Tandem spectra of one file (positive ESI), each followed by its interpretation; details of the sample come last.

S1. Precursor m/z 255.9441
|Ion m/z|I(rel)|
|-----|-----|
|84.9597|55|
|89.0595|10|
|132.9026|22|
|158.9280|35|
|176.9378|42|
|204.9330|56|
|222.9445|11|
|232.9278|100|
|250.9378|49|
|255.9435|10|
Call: Reads as inorganic or metal-containing ion. RT = 13.2 min

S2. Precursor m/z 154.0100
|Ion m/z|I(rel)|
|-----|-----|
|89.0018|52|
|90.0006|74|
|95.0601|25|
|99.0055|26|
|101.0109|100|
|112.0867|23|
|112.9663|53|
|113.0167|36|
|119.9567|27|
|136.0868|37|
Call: Formula: undetermined. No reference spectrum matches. RT = 13.2 min

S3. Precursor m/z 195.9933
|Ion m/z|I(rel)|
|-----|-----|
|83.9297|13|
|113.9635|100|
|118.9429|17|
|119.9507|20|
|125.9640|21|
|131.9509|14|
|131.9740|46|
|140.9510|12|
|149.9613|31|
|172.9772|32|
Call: Reads as inorganic or metal-containing ion. RT = 13.2 min
